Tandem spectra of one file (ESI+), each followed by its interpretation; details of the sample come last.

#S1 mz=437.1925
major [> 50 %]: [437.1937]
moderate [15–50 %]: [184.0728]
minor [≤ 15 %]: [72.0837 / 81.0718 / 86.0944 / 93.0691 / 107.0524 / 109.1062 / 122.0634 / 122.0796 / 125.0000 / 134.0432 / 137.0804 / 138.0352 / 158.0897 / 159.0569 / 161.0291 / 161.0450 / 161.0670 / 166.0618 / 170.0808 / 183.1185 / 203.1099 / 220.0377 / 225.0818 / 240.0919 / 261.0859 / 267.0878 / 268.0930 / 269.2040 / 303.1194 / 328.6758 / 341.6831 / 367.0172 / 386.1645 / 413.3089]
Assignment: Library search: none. No formula scored well. By mass alone: 93.0691 C7H9+. Elutes at 351 s.

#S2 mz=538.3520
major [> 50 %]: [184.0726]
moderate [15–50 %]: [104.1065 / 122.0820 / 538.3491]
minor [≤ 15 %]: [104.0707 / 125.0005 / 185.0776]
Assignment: Ion C26H53NO8P+, likely [M+H]+ of C26H52NO8P; structure open. Class: Glycerophospholipids. (p = 0.88). Elutes at 353 s.
Fragment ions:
- 104.0707 = C4H10NO2+
- 104.1065 = C5H14NO+
- 122.0820 = C4H12NO3+
- 125.0005 = C2H6O4P+
- 538.3491 = C26H53NO8P+ precursor

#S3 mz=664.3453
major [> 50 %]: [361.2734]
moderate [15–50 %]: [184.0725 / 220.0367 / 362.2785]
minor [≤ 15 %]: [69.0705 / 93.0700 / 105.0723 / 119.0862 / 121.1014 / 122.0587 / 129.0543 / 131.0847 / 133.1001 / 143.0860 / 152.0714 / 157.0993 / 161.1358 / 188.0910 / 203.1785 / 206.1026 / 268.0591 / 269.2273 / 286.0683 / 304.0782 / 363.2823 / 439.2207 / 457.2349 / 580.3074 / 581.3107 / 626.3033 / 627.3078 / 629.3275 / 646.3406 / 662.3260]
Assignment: Ion C31H55NO12P+, likely [M+H]+ of C31H54NO12P; structure open. (p = 0.76). Elutes at 363 s.
Fragment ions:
- 69.0705 = C5H9+
- 93.0700 = C7H9+
- 119.0862 = C9H11+
- 121.1014 = C9H13+
- 129.0543 = C6H9O3+
- 131.0847 = C10H11+
- 143.0860 = C11H11+
- 152.0714 = C8H10NO2+
- 188.0910 = C8H14NO4+
- 203.1785 = C15H23+
- 206.1026 = C8H16NO5+
- 220.0367 = C7H11NO5P+
- 269.2273 = C20H29+
- 286.0683 = C8H17NO8P+
- 304.0782 = C8H19NO9P+
- 361.2734 = C23H37O3+
- 457.2349 = C23H38O7P+
Possible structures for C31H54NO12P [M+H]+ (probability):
- CCCCCC=CCC=CCC=CCC=CCCCC(=O)OC(CO)COP(=O)(O)OCCNCC1(O)OCC(O)C(O)C1O (in silico): 0.15
- CCCCCC=CCC=CCC=CCC=CCCCC(=O)OCC(O)COP(=O)(O)OCCNCC1(O)OCC(O)C(O)C1O (in silico): 0.05
- something else: 0.80

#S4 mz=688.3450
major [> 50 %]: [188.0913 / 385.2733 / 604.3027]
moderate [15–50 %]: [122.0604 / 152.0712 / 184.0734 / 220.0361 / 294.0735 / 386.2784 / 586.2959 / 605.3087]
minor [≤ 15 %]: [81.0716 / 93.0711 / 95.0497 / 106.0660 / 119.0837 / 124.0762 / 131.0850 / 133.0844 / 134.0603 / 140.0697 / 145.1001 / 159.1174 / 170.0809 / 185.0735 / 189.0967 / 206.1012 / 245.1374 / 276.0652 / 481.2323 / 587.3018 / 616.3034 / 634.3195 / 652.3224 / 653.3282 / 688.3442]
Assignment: Tentatively CCC=CCC=CCC=CCC=CCC=CCC=CCCC(=O)OC(CO)COP(=O)(O)OCCNCC1(O)OCC(O)C(O)C1O or a related isomer (C33H54NO12P, [M+H]+). (p = 0.51). Elutes at 366 s.
Fragment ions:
- 95.0497 = C6H7O+
- 106.0660 = C7H8N+
- 122.0604 = C7H8NO+
- 124.0762 = C7H10NO+
- 131.0850 = C10H11+
- 134.0603 = C8H8NO+
- 140.0697 = C7H10NO2+
- 152.0712 = C8H10NO2+
- 159.1174 = C12H15+
- 170.0809 = C8H12NO3+
- 188.0913 = C8H14NO4+
- 206.1012 = C8H16NO5+
- 220.0361 = C7H11NO5P+
- 245.1374 = C12H21O5+
- 276.0652 = C17H10NO3+
- 294.0735 = C10H17NO7P+
- 481.2323 = C25H38O7P+
- 604.3027 = C32H47NO8P+ loss of CH8O4
- 616.3034 = C33H47NO8P+ loss of H8O4
- 652.3224 = C33H51NO10P+ loss of 2 H2O
- 688.3442 = C33H55NO12P+ precursor
Possible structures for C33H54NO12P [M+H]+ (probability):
- CCC=CCC=CCC=CCC=CCC=CCC=CCCC(=O)OC(CO)COP(=O)(O)OCCNCC1(O)OCC(O)C(O)C1O: 0.37
- CCC=CCC=CCC=CCC=CCC=CCC=CCCC(=O)OCC(O)COP(=O)(O)OCCNCC1(O)OCC(O)C(O)C1O: 0.33
- something else: 0.30

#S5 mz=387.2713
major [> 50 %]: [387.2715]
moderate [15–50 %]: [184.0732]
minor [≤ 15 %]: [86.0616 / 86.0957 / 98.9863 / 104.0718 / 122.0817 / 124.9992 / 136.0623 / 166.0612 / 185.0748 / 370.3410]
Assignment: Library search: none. No formula scored well. By mass alone: 122.0817 C4H12NO3+, 86.0957 C5H12N+. Elutes at 368 s.

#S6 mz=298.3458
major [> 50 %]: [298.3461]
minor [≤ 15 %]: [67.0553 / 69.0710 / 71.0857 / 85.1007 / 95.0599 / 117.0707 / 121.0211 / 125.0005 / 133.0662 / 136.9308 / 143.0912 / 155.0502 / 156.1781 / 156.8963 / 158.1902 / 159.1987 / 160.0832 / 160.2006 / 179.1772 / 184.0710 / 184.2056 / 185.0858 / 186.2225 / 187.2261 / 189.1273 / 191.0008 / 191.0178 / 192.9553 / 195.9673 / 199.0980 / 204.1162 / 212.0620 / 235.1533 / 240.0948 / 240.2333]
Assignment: Tentative composition C20H44N+. (p = 0.90). Elutes at 371 s.
Fragment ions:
- 71.0857 = C5H11+
- 85.1007 = C6H13+
- 158.1902 = C10H24N+
- 184.2056 = C12H26N+
- 186.2225 = C12H28N+
- 298.3461 = C20H44N+ precursor

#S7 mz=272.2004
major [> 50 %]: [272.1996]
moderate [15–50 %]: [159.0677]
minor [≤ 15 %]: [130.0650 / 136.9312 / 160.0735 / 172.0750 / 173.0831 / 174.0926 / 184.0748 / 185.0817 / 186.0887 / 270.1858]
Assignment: [M+H]+ of C18H25NO; best candidate, uncertain: 2-Nonylquinolin-4(1h)-One, CCCCCCCCCc1cc(=O)c2ccccc2[nH]1. Class: Quinolines and derivatives. (p = 0.65). Elutes at 377 s.
Fragment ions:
- 130.0650 = C9H8N+
- 159.0677 = C10H9NO+•
- 172.0750 = C11H10NO+
- 272.1996 = C18H26NO+ precursor
Possible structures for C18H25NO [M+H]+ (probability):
- 2-Nonylquinolin-4(1h)-One, CCCCCCCCCc1cc(=O)c2ccccc2[nH]1: 0.65
- 3-methyl-2-octyl-1H-quinolin-4-one, CCCCCCCCc1[nH]c2ccccc2c(=O)c1C: 0.04
- something else: 0.31

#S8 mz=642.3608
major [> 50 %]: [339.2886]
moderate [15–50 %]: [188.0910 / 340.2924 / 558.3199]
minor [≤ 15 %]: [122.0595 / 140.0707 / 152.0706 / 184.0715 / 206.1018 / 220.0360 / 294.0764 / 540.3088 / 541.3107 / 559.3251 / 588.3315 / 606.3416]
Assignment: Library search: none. No formula scored well. By mass alone: 152.0706 C8H10NO2+, 140.0707 C7H10NO2+. Elutes at 386 s.

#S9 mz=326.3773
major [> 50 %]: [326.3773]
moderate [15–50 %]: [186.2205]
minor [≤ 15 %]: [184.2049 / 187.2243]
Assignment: Likely Didecyl-dimethylammonium, CCCCCCCCCC[N+](C)(C)CCCCCCCCCC or a close isomer (C22H48N, [M]+). Elutes at 394 s.

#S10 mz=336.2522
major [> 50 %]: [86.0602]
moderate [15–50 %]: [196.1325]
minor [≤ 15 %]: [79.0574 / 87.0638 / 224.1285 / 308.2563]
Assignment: Ion C20H34NO3+, likely [M+H]+ of C20H33NO3; structure open. A better scan would help confirm this. (p = 0.75). Elutes at 423 s.
Fragment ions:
- 86.0602 = C4H8NO+
- 196.1325 = C11H18NO2+
- 224.1285 = C12H18NO3+

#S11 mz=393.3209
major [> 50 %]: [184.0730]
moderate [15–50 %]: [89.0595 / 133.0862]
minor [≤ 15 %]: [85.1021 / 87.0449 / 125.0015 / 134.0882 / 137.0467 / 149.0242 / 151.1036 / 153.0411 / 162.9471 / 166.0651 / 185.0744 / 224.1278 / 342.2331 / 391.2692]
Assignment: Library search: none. No formula scored well. By mass alone: 133.0862 C6H13O3+, 89.0595 C4H9O2+. Elutes at 424 s.

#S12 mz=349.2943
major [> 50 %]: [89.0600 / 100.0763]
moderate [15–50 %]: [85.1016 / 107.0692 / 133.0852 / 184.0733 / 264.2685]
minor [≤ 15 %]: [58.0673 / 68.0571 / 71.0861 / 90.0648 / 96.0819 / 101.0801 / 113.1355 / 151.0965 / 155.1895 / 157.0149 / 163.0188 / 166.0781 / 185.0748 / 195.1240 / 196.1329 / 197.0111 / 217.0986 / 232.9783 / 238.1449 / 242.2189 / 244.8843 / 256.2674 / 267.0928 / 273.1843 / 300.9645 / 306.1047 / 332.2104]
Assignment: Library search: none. No formula scored well. By mass alone: 100.0763 C5H10NO+, 89.0600 C4H9O2+, 85.1016 C6H13+, 71.0861 C5H11+. Elutes at 425 s.

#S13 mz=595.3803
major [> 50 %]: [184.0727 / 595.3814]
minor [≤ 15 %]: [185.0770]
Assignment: A weak lead: PC 21:1;O, C29H56NO9P, [M+H]+. The selected precursor is its M+1 isotope peak. (p = 0.65). Elutes at 429 s.

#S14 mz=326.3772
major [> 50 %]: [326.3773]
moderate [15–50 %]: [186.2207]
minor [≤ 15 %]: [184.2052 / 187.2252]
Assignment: Likely Didecyl-dimethylammonium, CCCCCCCCCC[N+](C)(C)CCCCCCCCCC or a close isomer (C22H48N, [M]+). Class: Organonitrogen compounds. (p = 0.81). Elutes at 433 s.
Fragment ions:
- 184.2052 = C12H26N+
- 186.2207 = C12H28N+
- 326.3773 = C22H48N+ precursor
Possible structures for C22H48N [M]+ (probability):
- Didecyl-dimethylammonium, CCCCCCCCCC[N+](C)(C)CCCCCCCCCC: 0.81
- something else: 0.19

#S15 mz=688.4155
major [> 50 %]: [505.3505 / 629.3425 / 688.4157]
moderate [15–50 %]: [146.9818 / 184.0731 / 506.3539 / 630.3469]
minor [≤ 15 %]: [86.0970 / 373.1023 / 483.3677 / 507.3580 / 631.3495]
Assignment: A weak lead: PC 25:1;O2, C33H64NO10P, [M+Na]+. (p = 0.65). Elutes at 438 s.
Fragment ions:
- 86.0970 = C5H12N+
- 146.9818 = C2H5NaO4P+
- 629.3425 = C30H55NaO10P+ loss of C3H9N
- 688.4157 = C33H64NNaO10P+ precursor

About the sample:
MS platform: impact
Preparation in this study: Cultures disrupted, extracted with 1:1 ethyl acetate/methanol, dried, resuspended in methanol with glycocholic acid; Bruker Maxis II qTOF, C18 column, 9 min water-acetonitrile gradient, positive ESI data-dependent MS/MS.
Run type: medium control
Time: 72 h
Setting: static 24-well plate, 37 C
Medium: Soothill artificial sputum medium
Data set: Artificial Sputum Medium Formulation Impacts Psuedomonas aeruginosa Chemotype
